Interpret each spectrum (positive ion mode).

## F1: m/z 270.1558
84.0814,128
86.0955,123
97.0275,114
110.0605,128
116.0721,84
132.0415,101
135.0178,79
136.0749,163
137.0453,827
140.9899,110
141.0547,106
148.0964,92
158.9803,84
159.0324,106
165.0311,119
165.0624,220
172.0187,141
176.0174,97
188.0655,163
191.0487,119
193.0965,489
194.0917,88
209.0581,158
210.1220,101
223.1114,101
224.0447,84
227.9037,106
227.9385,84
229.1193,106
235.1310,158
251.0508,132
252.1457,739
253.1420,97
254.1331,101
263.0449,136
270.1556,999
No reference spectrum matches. Formula: undetermined. Neutral losses: H2O to 252.1457. Fragments with one fitting formula: 148.0964 C6H14NO3+. tR 43 s.

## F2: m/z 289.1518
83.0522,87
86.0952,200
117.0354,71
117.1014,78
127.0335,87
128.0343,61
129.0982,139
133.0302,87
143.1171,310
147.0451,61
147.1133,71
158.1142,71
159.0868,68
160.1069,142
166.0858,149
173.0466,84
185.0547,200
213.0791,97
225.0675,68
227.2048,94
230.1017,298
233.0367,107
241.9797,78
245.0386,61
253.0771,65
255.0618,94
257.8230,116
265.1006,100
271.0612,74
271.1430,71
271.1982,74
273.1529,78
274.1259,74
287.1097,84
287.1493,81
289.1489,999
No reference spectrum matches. Formula: undetermined. Fragments with one fitting formula: 147.1133 C6H15N2O2+, 128.0343 C5H6NO3+. tR 54 s.

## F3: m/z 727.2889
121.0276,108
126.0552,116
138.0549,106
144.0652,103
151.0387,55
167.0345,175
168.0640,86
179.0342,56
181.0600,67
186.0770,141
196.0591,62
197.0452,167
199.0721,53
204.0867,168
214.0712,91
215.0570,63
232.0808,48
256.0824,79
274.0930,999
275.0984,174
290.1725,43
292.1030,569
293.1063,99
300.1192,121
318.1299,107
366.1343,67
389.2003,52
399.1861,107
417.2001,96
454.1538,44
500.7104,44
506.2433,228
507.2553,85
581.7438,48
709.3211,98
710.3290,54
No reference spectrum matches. Formula: undetermined. Fragments with one fitting formula: 144.0652 C6H10NO3+, 138.0549 C7H8NO2+, 126.0552 C6H8NO2+. tR 100 s.

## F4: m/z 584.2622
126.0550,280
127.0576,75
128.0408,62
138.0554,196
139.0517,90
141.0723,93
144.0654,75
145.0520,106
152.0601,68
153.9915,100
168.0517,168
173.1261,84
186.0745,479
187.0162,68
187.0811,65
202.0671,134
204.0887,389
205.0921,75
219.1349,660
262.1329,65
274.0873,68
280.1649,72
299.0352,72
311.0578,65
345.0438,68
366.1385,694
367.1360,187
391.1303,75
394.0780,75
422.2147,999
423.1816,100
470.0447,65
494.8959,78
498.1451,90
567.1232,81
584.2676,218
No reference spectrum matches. Formula: undetermined. Fragments with one fitting formula: 144.0654 C6H10NO3+, 138.0554 C7H8NO2+, 126.0550 C6H8NO2+. tR 49 s.

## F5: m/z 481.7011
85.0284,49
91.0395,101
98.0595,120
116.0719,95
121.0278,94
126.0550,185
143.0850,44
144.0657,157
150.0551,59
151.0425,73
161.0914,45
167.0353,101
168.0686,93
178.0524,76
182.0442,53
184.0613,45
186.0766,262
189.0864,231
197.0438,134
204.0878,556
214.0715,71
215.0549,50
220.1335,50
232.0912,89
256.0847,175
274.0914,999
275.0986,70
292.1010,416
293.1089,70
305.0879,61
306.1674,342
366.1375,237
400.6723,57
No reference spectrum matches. Formula: undetermined. Fragments with one fitting formula: 144.0657 C6H10NO3+, 126.0550 C6H8NO2+, 91.0395 C3H7O3+. tR 97 s.

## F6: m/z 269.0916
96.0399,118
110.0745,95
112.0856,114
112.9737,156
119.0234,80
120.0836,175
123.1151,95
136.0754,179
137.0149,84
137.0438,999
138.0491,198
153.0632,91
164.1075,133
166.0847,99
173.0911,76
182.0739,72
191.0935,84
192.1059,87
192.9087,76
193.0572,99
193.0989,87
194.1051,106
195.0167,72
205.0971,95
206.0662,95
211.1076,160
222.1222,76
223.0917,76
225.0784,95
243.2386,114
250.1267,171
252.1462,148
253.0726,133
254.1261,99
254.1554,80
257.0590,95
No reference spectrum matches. Formula: undetermined. Fragments with one fitting formula: 136.0754 C8H10NO+. tR 68 s.

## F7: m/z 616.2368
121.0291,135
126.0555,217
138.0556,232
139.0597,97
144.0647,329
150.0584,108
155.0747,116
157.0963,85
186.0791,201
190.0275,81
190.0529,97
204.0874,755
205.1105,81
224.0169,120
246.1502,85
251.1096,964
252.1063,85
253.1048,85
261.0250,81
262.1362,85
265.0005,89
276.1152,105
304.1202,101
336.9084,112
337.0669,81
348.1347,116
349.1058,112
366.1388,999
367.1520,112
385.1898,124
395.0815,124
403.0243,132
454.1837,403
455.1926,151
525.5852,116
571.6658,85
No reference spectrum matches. Formula: undetermined. Neutral losses: C6H10O5 to 454.1837. Fragments with one fitting formula: 126.0555 C6H8NO2+. tR 60 s.

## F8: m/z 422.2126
114.0542,145 = C5H8NO2+
126.0543,833 = C6H8NO2+
127.0591,119
132.0103,102
138.0544,242 = C7H8NO2+
144.0568,106 = C10H8O+•
160.0778,111
173.1332,123 = C13H17+
186.0784,268 = C11H10N2O+•
188.1201,162 = C13H16O+•
198.1033,111 = C12H12N3+
204.0884,999 = C11H12N2O2+•
205.0923,102
217.0685,89
217.1249,119
219.1030,170
219.1353,952
220.1384,162
221.0957,136 = C16H13O+
224.9675,111
225.0866,102 = C10H13N2O4+ (C7H19NO5 lost)
232.0419,111 = C3H10N3O9+ (C14H22 lost)
234.1085,98 = C8H16N3O5+ (C9H16O4 lost)
236.1421,94
243.0168,94
243.1304,111
272.0721,132 = C6H14N3O9+ (C11H18 lost)
281.0769,119
297.1487,89
319.0059,98
333.1267,106
355.1970,119 = C15H31O9+ (C2HN3 lost)
390.1364,89
412.1959,89
420.0617,115
422.2166,361 = C17H32N3O9+ (precursor)
Likely formula C17H31N3O9 ([M+H]+, ion C17H32N3O9+). A better scan would help confirm this. (p = 0.80). tR 54 s.
Candidates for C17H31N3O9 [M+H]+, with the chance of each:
  CC(=O)NC1C(OC(C)C(N)C(=O)NC(C(=O)O)C(C)C)OC(CO)C(O)C1O (in silico), p=0.12
  something else, p=0.88

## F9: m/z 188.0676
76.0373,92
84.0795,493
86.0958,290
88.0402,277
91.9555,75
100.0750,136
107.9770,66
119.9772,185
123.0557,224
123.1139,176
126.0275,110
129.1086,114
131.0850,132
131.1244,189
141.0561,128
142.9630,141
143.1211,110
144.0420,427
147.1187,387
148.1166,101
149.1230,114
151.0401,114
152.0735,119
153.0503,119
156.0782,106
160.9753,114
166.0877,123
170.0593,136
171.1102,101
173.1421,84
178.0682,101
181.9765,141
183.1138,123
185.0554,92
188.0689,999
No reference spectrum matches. Formula: undetermined. Fragments with one fitting formula: 123.0557 C6H7N2O+. tR 43 s.

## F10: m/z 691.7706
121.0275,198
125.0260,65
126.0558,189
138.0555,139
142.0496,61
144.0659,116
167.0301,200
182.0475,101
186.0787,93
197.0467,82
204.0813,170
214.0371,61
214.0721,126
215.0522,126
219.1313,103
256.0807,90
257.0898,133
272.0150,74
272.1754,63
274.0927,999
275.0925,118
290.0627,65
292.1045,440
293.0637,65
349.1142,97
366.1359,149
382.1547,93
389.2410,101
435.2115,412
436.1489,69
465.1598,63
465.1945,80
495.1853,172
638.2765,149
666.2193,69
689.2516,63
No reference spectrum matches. Formula: undetermined. Fragments with one fitting formula: 144.0659 C6H10NO3+, 142.0496 C6H8NO3+, 138.0555 C7H8NO2+. tR 91 s.

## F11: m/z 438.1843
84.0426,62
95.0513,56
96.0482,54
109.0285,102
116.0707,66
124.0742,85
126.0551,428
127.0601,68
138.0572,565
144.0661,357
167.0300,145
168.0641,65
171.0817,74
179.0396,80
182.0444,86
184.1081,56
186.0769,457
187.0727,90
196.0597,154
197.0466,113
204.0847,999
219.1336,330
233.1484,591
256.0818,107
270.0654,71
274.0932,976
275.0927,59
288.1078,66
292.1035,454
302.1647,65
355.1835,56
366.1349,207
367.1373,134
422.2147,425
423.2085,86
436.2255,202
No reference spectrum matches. Formula: undetermined. Fragments with one fitting formula: 144.0661 C6H10NO3+, 126.0551 C6H8NO2+, 116.0707 C5H10NO2+, 109.0285 C6H5O2+. tR 94 s.

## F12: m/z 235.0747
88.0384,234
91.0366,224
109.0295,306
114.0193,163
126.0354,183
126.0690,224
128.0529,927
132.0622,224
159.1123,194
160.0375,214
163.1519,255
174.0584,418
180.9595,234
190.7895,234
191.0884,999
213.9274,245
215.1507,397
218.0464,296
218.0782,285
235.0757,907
Best ion formula, uncertain: C8H15N2O4S+. The call may need more than this one scan. tR 38 s.

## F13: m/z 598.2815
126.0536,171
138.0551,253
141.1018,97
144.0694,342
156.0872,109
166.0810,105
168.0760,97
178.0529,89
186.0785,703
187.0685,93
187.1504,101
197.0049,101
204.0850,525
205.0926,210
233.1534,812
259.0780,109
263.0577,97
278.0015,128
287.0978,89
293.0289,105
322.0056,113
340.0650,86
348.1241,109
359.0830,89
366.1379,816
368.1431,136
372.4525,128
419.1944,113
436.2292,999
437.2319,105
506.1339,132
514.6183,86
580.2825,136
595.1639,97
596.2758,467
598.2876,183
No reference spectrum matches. Formula: undetermined. Neutral losses: C6H10O5 to 436.2292. Fragments with one fitting formula: 138.0551 C7H8NO2+. tR 70 s.

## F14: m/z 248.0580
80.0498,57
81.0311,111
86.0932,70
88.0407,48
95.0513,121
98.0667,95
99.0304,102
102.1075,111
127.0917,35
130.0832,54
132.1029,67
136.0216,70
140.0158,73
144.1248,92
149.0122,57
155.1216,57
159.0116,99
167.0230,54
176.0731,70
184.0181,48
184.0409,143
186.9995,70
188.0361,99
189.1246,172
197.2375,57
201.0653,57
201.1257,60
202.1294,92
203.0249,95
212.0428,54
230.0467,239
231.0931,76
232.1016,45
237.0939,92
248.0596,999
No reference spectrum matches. Formula: undetermined. Neutral losses: H2O to 230.0467, C2H4O2 to 188.0361, CH2O2 + H2O to 184.0409. Fragments with one fitting formula: 80.0498 C5H6N+. tR 88 s.

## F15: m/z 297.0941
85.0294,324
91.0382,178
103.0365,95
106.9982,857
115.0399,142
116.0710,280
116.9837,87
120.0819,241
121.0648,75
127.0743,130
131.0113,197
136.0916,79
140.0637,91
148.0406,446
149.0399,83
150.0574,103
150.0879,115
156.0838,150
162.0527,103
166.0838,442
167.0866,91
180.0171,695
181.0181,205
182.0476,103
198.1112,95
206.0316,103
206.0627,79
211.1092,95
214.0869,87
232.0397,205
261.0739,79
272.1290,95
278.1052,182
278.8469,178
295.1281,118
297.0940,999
Tentatively Penicillamine disulfide, CC(C)(SSC(C)(C)C(N)C(=O)O)C(N)C(=O)O (C10H20N2O4S2, [M+H]+). tR 34 s.

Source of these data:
Species: Mus musculus
Acquired on: maXis
This injection: antibiotics: ampicillin, vancomycin, neomycin, metronidazole; treatment: high-fat diet; time: 6 months; material: feces; method: reverse phase C18, ESI positive, maXis Impact HD; strain: C57Bl/6; extract: ethanol-water (9:1); health: NASH, obesity, ABX
Dataset: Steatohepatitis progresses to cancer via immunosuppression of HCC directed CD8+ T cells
